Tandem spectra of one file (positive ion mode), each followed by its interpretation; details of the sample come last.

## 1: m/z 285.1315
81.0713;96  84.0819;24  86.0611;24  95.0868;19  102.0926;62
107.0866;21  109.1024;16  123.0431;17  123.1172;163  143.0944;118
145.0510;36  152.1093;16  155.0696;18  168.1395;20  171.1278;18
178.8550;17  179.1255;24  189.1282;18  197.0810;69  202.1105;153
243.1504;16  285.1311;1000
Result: Small ions: 145.0510 C7H5N4+. Elutes at 2.7 min.

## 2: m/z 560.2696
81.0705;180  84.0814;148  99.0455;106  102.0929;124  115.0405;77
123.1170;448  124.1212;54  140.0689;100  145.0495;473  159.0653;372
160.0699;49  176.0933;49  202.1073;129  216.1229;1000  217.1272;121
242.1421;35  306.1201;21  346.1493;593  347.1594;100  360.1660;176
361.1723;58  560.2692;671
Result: Small ions: 84.0814 C5H10N+, 81.0705 C6H9+. Elutes at 2.8 min.

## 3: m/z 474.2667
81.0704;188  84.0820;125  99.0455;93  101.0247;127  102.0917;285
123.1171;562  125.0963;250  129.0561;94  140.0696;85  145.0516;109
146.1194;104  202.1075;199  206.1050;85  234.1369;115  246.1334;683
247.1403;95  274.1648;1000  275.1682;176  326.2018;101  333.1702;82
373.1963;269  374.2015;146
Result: Small ions: 145.0516 C7H5N4+, 125.0963 C8H13O+, 102.0917 C5H12NO+, 81.0704 C6H9+. Elutes at 2.8 min.

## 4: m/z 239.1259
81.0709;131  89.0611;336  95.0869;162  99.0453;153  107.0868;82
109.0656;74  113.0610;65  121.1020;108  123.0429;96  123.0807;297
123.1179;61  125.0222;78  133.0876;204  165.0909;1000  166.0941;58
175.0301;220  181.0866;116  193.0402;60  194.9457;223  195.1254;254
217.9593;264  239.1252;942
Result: Tentative composition C11H20NaO4+. Elutes at 2.8 min.

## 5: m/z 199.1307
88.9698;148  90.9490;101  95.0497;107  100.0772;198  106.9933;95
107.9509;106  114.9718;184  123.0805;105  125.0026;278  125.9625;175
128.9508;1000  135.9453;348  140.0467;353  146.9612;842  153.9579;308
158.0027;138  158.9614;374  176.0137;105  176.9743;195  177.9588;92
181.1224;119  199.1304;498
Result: Small ions: 123.0805 C8H11O+. Elutes at 2.9 min.

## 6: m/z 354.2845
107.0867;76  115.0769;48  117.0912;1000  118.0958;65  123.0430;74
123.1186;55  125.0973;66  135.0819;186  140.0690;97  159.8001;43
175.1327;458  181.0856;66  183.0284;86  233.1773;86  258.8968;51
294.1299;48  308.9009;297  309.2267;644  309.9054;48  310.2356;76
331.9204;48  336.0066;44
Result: Ion C17H40NO6+, likely [M+NH4]+ of C17H36O6; structure open. A better scan would help confirm this. Elutes at 2.9 min.
Ranked candidates for C17H36O6 [M+NH4]+: CCOCC(C)OCC(C)OCC(C)OCC(C)OCC(C)O, p=0.14 | CCOC(C)COC(C)COC(C)COC(C)COC(C)CO, p=0.04 | other, p=0.82
Peaks: m/z 175.1327 C9H19O3+ | m/z 125.0973 C8H13O+ | m/z 117.0912 C6H13O2+ | m/z 107.0867 C8H11+

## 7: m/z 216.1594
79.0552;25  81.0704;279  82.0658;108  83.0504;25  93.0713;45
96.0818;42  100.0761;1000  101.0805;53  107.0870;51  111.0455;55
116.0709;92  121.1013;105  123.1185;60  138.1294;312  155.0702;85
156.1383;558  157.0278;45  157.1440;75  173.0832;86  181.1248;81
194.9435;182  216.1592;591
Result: Tentative composition C11H22NO3+. This spectrum alone may not be enough to confirm it. Elutes at 2.9 min.
Peaks: m/z 216.1592 C11H22NO3+ (precursor) | m/z 156.1383 C9H18NO+ | m/z 121.1013 C9H13+ | m/z 116.0709 C5H10NO2+ | m/z 100.0761 C5H10NO+ | m/z 96.0818 C6H10N+ | m/z 82.0658 C5H8N+ | m/z 81.0704 C6H9+

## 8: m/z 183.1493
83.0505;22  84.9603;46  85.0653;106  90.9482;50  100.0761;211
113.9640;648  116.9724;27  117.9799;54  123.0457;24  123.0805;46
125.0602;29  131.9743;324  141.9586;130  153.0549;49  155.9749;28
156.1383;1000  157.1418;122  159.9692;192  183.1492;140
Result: Tentative composition C10H19N2O+. A better scan would help confirm this. Elutes at 2.9 min.

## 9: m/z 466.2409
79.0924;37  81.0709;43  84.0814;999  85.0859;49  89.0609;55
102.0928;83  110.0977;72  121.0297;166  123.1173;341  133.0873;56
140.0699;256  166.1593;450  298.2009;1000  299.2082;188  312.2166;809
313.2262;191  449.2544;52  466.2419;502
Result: Small ions: 166.1593 C11H20N+, 84.0814 C5H10N+. Commonly read as 84.0814 (lysine or pipecolate immonium), though other structures fit. Elutes at 3.0 min.

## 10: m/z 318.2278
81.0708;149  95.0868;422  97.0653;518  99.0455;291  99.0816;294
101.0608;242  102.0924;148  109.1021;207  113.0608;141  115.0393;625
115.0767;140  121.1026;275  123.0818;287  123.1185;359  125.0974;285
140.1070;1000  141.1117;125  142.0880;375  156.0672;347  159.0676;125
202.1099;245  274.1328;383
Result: Ion C16H32NO5+, likely [M+H]+ of C16H31NO5; structure open. Likely class: Carboxylic acids and derivatives. A better scan would help confirm this. Elutes at 3.0 min.
Peaks: m/z 140.1070 C8H14NO+ | m/z 125.0974 C8H13O+ | m/z 115.0393 C5H7O3+ | m/z 113.0608 C6H9O2+ | m/z 109.1021 C8H13+ | m/z 102.0924 C5H12NO+ | m/z 101.0608 C5H9O2+ | m/z 99.0816 C6H11O+ | m/z 97.0653 C6H9O+ | m/z 81.0708 C6H9+

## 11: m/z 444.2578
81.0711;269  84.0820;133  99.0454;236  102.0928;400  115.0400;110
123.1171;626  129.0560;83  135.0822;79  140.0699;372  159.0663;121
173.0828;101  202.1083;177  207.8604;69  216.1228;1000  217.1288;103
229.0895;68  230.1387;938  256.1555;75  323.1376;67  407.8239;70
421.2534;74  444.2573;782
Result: Small ions: 173.0828 C9H9N4+. Elutes at 3.0 min.

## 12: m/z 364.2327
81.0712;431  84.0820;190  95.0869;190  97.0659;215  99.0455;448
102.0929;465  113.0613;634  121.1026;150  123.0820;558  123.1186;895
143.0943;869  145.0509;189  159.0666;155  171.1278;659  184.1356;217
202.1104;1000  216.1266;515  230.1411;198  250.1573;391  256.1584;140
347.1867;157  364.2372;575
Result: Small ions: 159.0666 C8H7N4+, 145.0509 C7H5N4+. Elutes at 3.1 min.

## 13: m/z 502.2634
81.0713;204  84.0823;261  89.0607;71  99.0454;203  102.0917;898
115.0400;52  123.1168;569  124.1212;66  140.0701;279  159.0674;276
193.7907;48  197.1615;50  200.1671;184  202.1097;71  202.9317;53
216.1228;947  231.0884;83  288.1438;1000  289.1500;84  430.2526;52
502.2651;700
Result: Small ions: 159.0674 C8H7N4+, 102.0917 C5H12NO+. Elutes at 3.1 min.

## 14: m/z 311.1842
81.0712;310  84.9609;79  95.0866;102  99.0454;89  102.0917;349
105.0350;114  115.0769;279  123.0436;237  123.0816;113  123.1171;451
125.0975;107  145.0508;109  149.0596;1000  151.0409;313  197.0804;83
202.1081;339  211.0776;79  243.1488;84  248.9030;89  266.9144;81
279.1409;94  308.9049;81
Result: Tentative composition C17H27O5+. A better scan would help confirm this. Elutes at 3.1 min.
Ranked candidates for C17H26O5 [M+H]+: Botrydial, CC(=O)OC1CC(C)C(C=O)C2(O)C1C(C)(C)CC2(C)C=O, p=0.13 | other, p=0.87
Peaks: m/z 197.0804 C10H13O4+ | m/z 149.0596 C9H9O2+ | m/z 145.0508 C6H9O4+ | m/z 123.0816 C8H11O+ | m/z 123.0436 C7H7O2+ | m/z 95.0866 C7H11+

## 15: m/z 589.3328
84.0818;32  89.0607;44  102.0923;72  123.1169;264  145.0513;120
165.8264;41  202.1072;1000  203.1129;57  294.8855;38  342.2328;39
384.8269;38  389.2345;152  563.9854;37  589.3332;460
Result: Small ions: 145.0513 C7H5N4+. Elutes at 3.3 min.

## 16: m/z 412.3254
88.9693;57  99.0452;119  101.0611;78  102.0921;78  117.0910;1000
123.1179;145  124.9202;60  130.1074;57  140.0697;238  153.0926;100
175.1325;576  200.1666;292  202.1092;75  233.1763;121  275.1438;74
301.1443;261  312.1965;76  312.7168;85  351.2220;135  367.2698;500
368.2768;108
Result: Small ions: 117.0910 C6H13O2+, 102.0921 C5H12NO+. Elutes at 3.3 min.

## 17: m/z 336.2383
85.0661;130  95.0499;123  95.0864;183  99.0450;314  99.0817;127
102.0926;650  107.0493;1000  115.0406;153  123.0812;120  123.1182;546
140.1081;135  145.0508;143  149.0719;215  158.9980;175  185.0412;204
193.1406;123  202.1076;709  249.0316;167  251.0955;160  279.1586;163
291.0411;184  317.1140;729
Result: Tentative composition C16H34NO6+. This spectrum alone may not be enough to confirm it. Elutes at 3.3 min.

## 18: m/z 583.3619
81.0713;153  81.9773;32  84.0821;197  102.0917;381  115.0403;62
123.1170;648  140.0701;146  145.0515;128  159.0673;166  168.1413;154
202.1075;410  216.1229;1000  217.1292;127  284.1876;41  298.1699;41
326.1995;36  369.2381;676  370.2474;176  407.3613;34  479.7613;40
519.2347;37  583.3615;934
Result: Small ions: 159.0673 C8H7N4+, 145.0515 C7H5N4+, 102.0917 C5H12NO+. Elutes at 3.4 min.

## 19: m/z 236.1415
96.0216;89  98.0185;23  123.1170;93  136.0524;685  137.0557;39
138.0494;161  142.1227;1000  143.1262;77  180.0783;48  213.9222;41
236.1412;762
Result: Small ions: 142.1227 C8H16NO+. Elutes at 3.4 min.

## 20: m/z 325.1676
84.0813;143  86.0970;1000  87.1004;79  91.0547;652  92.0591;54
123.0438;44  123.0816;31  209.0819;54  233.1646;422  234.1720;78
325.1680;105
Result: Small ions: 91.0547 C7H7+, 86.0970 C5H12N+, 84.0813 C5H10N+. Commonly read as 91.0547 (benzyl or tropylium), 86.0970 (leucine or isoleucine immonium), though other structures fit. Tentative formulas, best first: C17H26ClN2O2+, score 0.46. Elutes at 3.4 min.

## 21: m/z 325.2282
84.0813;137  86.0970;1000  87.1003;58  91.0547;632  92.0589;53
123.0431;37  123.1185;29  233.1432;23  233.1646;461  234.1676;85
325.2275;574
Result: [M]+ of C21H29N2O, probably Denatonium, CC[N+](CC)(CC(=O)Nc1c(C)cccc1C)Cc1ccccc1. Elutes at 3.5 min.
Ranked candidates for C21H29N2O [M]+: Denatonium, CC[N+](CC)(CC(=O)Nc1c(C)cccc1C)Cc1ccccc1, p=0.90 | other, p=0.10
Peaks: m/z 325.2275 C21H29N2O+ (precursor) | m/z 233.1646 C14H21N2O+ | m/z 91.0547 C7H7+ benzyl/tropylium | m/z 86.0970 C5H12N+ | m/z 84.0813 C5H10N+

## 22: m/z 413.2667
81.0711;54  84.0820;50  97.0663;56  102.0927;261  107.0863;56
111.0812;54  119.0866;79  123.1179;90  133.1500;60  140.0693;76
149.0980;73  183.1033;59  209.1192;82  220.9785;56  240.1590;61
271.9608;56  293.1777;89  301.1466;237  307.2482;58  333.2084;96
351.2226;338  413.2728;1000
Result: Small ions: 111.0812 C7H11O+, 107.0863 C8H11+. Elutes at 3.6 min.

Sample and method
Sample origin: Homo sapiens
Instrument: Q Exactive
Preparation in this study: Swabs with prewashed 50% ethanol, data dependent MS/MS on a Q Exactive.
Extract: 50% ethanol swab
Material: skin or object surface swab
Dataset: MS Group 4 Person 4.1 through 4.4
